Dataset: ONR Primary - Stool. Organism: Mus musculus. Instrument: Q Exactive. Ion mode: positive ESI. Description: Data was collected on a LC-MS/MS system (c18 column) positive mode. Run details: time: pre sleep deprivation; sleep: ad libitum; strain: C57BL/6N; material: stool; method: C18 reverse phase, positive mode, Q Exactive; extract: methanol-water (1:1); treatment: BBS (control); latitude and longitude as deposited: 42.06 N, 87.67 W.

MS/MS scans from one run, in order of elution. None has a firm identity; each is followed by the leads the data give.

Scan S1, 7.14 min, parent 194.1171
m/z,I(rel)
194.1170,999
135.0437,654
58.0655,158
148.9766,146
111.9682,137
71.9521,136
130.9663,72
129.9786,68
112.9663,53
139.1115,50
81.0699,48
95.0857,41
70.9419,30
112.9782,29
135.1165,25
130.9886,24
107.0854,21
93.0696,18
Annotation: Losses from the precursor: C3H9N to 135.0437. [M]+ of C11H16NO2; best candidate, uncertain: (4-carboxyphenyl)methyl-trimethylazanium, C[N+](C)(C)Cc1ccc(C(=O)O)cc1. (p = 0.51).
Chance of each structure for C11H16NO2 [M]+: (4-carboxyphenyl)methyl-trimethylazanium, C[N+](C)(C)Cc1ccc(C(=O)O)cc1: 0.51; not listed: 0.49

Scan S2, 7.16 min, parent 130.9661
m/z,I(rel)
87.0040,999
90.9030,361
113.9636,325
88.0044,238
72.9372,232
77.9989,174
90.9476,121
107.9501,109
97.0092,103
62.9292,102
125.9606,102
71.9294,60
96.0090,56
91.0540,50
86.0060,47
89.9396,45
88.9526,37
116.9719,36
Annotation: Reads as inorganic or metal-containing ion. (p = 0.80)

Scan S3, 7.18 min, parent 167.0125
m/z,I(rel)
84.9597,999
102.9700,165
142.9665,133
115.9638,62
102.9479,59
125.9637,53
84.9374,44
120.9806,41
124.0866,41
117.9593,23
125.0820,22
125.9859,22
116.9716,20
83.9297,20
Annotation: Reads as inorganic or metal-containing ion. (p = 0.80)

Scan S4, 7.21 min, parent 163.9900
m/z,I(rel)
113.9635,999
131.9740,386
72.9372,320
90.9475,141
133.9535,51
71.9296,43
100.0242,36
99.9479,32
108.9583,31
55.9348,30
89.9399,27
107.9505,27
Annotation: Reads as inorganic or metal-containing ion. (p = 0.80)

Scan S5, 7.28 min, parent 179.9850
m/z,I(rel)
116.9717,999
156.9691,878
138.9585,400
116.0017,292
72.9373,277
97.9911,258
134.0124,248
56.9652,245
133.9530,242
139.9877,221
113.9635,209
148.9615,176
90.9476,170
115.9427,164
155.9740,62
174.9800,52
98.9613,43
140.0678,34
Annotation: Probably not a sample metabolite as such: iron adduct ion, FeC5H6N3O+. (p = 0.94)

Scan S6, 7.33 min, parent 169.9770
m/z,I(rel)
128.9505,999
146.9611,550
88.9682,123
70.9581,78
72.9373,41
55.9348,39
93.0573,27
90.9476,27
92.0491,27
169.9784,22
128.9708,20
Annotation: Reads as inorganic or metal-containing ion. (p = 0.80)

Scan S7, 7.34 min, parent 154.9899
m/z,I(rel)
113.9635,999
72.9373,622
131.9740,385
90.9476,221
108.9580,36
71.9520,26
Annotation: Reads as inorganic or metal-containing ion. (p = 0.80)

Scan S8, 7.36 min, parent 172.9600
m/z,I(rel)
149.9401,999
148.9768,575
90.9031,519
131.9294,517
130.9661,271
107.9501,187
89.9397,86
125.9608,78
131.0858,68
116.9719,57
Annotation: Reads as inorganic or metal-containing ion. (p = 0.80)

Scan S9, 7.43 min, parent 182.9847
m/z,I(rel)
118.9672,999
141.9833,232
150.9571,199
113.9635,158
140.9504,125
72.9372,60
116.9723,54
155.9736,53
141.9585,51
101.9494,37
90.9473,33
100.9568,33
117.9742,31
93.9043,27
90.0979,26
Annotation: Reads as inorganic or metal-containing ion. (p = 0.80)

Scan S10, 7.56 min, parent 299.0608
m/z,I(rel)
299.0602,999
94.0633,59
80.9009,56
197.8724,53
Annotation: Tentative composition C12H16N2O3PS+. A better scan would help confirm this.

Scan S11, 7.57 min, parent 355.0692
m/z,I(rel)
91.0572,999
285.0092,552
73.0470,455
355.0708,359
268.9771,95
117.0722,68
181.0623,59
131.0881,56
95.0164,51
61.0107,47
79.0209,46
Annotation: Reads as siloxane background ion. (p = 0.95)

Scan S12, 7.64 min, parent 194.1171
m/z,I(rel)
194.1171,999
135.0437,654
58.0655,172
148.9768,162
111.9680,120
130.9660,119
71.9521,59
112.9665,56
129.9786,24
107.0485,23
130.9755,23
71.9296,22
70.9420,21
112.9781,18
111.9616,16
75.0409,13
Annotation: Losses from the precursor: C3H9N to 135.0437. [M]+ of C11H16NO2; best candidate, uncertain: (4-carboxyphenyl)methyl-trimethylazanium, C[N+](C)(C)Cc1ccc(C(=O)O)cc1. (p = 0.53).
Chance of each structure for C11H16NO2 [M]+: (4-carboxyphenyl)methyl-trimethylazanium, C[N+](C)(C)Cc1ccc(C(=O)O)cc1: 0.53; not listed: 0.47

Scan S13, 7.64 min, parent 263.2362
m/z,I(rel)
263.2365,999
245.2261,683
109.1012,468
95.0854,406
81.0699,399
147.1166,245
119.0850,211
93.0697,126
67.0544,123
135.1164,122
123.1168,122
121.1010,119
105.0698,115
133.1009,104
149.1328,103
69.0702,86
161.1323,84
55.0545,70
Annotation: Losses from the precursor: H2O to 245.2261. Ion formula C18H31O+; adduct and structure open. (p = 1.00)

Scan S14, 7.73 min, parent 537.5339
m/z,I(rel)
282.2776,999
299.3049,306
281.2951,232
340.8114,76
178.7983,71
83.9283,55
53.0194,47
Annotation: Likely N-[2-(hexadecanoylamino)ethyl]hexadecanamide, CCCCCCCCCCCCCCCC(=O)NCCNC(=O)CCCCCCCCCCCCCCC or a close isomer (C34H68N2O2, [M+H]+). (p = 0.72).
Chance of each structure for C34H68N2O2 [M+H]+: N-[2-(hexadecanoylamino)ethyl]hexadecanamide, CCCCCCCCCCCCCCCC(=O)NCCNC(=O)CCCCCCCCCCCCCCC: 0.72; 2-hexyl-N-[2-(2-hexyldecanoylamino)ethyl]decanamide, CCCCCCCCC(CCCCCC)C(=O)NCCNC(=O)C(CCCCCC)CCCCCCCC: 0.04; not listed: 0.24

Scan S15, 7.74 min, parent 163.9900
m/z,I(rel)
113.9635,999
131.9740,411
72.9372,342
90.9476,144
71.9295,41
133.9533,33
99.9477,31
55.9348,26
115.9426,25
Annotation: Reads as inorganic or metal-containing ion. (p = 0.80)

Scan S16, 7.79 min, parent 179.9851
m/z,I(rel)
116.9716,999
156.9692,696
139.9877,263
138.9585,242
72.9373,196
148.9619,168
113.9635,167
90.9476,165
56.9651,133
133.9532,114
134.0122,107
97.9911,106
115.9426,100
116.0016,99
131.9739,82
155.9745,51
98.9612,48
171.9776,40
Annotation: Probably not a sample metabolite as such: iron adduct ion, FeC5H6N3O+. (p = 0.97)

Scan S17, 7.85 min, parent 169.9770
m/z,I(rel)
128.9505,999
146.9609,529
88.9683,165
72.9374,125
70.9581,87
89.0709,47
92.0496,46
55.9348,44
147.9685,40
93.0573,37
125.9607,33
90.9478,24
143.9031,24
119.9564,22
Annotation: Reads as inorganic or metal-containing ion. (p = 0.80)

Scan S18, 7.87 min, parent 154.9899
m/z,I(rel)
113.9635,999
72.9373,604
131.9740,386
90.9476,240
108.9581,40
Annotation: Reads as inorganic or metal-containing ion. (p = 0.80)

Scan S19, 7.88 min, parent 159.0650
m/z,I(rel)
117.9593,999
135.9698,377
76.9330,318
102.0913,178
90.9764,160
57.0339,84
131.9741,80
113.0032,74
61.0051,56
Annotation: Reads as inorganic or metal-containing ion. A better scan would help confirm this. (p = 0.78)

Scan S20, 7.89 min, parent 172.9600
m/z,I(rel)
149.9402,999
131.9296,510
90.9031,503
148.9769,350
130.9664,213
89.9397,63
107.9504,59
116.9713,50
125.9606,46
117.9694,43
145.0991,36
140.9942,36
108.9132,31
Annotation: Reads as inorganic or metal-containing ion. (p = 0.80)

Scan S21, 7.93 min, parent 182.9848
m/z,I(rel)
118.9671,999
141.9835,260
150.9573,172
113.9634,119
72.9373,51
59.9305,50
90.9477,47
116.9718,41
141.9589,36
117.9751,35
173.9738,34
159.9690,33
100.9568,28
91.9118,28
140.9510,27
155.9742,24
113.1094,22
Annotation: Reads as inorganic or metal-containing ion. (p = 0.80)

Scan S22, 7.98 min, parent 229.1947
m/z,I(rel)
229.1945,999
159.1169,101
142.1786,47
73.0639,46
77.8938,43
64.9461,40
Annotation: Ion formula C17H25+; adduct and structure open. A better scan would help confirm this.

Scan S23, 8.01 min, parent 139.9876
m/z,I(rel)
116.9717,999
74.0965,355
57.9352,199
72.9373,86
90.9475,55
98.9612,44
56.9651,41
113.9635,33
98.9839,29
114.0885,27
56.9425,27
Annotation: Reads as inorganic or metal-containing ion. (p = 0.80)

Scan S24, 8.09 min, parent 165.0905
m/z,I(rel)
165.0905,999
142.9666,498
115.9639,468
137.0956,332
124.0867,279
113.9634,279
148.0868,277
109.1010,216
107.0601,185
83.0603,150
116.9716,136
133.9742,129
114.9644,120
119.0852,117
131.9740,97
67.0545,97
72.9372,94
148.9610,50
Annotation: Losses from the precursor: CO to 137.0956, CH2O2 to 119.0852. Ion formula C10H13O2+; adduct and structure open. Much of the strong signal is not assigned to this ion.

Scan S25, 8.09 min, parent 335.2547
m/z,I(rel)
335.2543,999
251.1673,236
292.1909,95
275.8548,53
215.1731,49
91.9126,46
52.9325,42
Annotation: Tentative composition C17H31N6O+. A better scan would help confirm this.
